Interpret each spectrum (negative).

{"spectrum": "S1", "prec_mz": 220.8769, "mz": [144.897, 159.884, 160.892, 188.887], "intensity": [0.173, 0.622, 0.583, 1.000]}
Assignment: Reads as inorganic or metal-containing ion. Confidence 0.80. tR 857 s. Collision energy 21.5.

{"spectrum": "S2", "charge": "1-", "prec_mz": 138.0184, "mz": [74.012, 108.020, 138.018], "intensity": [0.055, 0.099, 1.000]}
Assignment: Reads as inorganic or metal-containing ion. This scan alone may not settle the call. Confidence 0.78. tR 857 s. Collision energy 21.5.

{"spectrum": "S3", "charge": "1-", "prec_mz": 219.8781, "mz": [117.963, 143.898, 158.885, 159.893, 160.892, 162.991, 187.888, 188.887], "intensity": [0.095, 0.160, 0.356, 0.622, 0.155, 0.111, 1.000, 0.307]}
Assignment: Reads as inorganic or metal-containing ion. Confidence 0.80. tR 858 s. Collision energy 21.5.

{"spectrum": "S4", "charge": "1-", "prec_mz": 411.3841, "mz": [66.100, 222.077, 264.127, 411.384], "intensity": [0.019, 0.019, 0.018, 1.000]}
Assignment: Ion formula probably C26H51O3-. This scan alone may not settle the call. tR 859 s. Collision energy 21.5.

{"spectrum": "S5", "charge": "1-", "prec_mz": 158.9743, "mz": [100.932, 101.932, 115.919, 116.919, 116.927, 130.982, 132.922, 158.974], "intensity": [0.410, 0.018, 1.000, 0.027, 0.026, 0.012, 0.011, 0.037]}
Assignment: Reads as inorganic or metal-containing ion. Confidence 0.80. tR 859 s. Collision energy 21.5.

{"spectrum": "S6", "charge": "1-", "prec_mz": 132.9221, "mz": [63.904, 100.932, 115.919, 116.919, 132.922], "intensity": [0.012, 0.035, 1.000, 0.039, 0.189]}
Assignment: Reads as inorganic or metal-containing ion. This scan alone may not settle the call. Confidence 0.78. tR 860 s. Collision energy 21.5.

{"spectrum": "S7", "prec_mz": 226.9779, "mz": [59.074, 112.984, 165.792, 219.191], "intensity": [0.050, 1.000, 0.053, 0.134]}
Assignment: Reads as inorganic or metal-containing ion. Confidence 0.65. tR 860 s. Collision energy 21.5.

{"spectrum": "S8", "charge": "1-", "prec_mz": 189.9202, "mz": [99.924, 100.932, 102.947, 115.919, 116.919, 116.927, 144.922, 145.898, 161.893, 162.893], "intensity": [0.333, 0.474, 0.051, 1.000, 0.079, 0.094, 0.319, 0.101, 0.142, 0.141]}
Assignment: Reads as inorganic or metal-containing ion. Confidence 0.80. tR 860 s. Collision energy 21.5.

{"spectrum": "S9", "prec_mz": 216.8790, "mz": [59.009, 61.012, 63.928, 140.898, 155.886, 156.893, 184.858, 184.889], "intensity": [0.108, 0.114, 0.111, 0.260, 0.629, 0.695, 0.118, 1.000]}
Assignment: Reads as inorganic or metal-containing ion. Confidence 0.80. tR 861 s. Collision energy 21.5.

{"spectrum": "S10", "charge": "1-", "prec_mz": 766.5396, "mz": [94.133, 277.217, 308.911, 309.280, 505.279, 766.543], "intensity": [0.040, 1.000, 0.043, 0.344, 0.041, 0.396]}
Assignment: Probably PE 38:4, C43H78NO8P, as [M-H]-. Confidence 0.81. tR 861 s. Collision energy 21.5.

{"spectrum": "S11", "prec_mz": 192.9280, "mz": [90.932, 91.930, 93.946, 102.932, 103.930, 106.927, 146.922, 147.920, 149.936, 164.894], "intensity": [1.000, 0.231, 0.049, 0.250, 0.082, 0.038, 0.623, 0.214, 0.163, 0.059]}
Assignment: Reads as inorganic or metal-containing ion. Confidence 0.80. tR 862 s. Collision energy 21.5.

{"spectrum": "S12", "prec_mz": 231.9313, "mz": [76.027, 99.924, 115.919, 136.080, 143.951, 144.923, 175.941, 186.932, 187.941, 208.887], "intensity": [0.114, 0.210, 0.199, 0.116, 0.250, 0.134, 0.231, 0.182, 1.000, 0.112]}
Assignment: Reads as inorganic or metal-containing ion. Confidence 0.80. tR 863 s. Collision energy 21.5.

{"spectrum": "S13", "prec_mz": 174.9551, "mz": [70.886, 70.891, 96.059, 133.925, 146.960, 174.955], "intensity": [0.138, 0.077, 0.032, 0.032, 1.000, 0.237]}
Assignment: Reads as inorganic or metal-containing ion. This scan alone may not settle the call. Confidence 0.78. tR 863 s. Collision energy 21.5.

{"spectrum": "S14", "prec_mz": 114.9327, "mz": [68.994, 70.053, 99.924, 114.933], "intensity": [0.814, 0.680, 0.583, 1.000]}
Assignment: Reads as inorganic or metal-containing ion. This scan alone may not settle the call. Confidence 0.78. The spectrum may be mixed. tR 864 s. Collision energy 21.5.

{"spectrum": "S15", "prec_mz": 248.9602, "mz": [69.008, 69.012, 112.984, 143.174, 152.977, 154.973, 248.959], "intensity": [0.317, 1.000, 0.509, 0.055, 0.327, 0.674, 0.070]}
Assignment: Reads as inorganic or metal-containing ion. This scan alone may not settle the call. Confidence 0.78. tR 864 s. Collision energy 21.5.

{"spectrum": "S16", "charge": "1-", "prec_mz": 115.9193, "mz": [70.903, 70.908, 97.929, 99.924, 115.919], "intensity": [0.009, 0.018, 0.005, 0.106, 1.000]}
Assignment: Reads as inorganic or metal-containing ion. This scan alone may not settle the call. Confidence 0.78. tR 864 s. Collision energy 21.5.

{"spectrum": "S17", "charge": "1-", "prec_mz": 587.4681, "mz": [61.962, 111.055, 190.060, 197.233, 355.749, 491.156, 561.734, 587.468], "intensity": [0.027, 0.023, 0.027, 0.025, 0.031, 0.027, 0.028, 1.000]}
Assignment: Ion formula probably C37H63O5-. This scan alone may not settle the call. tR 865 s. Collision energy 21.5.

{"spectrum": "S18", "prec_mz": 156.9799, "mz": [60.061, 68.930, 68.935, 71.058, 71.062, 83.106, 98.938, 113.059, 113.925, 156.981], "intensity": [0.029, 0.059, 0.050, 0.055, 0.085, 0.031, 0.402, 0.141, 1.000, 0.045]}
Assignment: Reads as inorganic or metal-containing ion. Confidence 0.80. tR 866 s. Collision energy 21.5.

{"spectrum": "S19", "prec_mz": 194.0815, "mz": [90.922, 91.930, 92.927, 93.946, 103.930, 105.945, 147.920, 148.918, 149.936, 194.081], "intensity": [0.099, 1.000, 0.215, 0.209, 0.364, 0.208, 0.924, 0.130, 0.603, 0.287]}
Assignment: Reads as inorganic or metal-containing ion. Confidence 0.80. The spectrum may be mixed. tR 866 s. Collision energy 21.5.

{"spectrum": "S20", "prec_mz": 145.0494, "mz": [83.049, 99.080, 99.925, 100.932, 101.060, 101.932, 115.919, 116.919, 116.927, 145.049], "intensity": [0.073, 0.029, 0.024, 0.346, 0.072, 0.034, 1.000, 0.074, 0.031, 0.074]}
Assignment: Reads as inorganic or metal-containing ion. Confidence 0.80. The spectrum may be mixed. tR 867 s. Collision energy 21.5.

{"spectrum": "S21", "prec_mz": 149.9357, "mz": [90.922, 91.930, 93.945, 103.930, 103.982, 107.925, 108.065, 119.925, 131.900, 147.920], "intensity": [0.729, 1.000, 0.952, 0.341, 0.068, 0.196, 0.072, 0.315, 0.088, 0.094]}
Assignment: Reads as inorganic or metal-containing ion. Confidence 0.80. tR 868 s. Collision energy 21.5.

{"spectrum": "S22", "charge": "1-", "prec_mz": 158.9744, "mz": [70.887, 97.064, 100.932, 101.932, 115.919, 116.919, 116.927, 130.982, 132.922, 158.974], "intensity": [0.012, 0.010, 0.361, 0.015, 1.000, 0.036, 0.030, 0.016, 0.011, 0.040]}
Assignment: Reads as inorganic or metal-containing ion. Confidence 0.80. tR 869 s. Collision energy 21.5.

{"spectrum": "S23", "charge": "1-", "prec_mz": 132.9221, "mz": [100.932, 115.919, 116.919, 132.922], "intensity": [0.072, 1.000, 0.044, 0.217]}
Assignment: Reads as inorganic or metal-containing ion. This scan alone may not settle the call. Confidence 0.77. tR 870 s. Collision energy 21.5.

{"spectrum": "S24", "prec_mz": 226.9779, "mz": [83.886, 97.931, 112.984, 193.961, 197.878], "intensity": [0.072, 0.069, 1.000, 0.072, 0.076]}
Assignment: Reads as inorganic or metal-containing ion. Confidence 0.65. tR 871 s. Collision energy 21.5.

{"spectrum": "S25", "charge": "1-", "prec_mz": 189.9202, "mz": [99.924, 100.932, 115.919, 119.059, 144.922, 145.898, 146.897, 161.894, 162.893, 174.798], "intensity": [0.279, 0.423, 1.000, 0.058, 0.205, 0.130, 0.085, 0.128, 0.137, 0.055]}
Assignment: Reads as inorganic or metal-containing ion. Confidence 0.80. tR 871 s. Collision energy 21.5.

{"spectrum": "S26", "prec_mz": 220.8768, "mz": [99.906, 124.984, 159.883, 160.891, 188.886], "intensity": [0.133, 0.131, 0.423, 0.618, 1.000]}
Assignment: Reads as inorganic or metal-containing ion. Confidence 0.80. tR 873 s. Collision energy 21.5.

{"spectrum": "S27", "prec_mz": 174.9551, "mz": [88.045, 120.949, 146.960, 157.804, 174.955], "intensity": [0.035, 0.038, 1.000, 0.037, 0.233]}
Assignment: Reads as inorganic or metal-containing ion. Confidence 0.65. tR 874 s. Collision energy 21.5.

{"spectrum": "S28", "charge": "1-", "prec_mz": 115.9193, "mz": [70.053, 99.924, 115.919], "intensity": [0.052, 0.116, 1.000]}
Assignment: Reads as inorganic or metal-containing ion. This scan alone may not settle the call. Confidence 0.78. tR 875 s. Collision energy 21.5.

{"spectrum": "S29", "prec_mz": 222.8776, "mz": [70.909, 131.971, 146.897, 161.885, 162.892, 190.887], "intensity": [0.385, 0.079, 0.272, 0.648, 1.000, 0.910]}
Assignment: Reads as inorganic or metal-containing ion. Confidence 0.80. tR 875 s. Collision energy 21.5.

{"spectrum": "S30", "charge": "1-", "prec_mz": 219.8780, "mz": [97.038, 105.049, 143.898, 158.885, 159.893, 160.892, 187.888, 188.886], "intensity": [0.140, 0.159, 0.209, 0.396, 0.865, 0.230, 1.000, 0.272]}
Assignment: Reads as inorganic or metal-containing ion. Confidence 0.80. tR 875 s. Collision energy 21.5.

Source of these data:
Species: Solanum lycopersicum
MS platform: Thermo Q Exactive Plus Orbitrap
Sample: treatment: hypoxia (48 h waterlogging); method: C30 reversed phase, negative mode; material: roots; extract: isopropanol/chloroform/methanol lipid extraction; strain: Moneymaker; chromatography: Reversed phase; Thermo Accucore C30 (150 x 2.1mm,2.6um)
Dataset: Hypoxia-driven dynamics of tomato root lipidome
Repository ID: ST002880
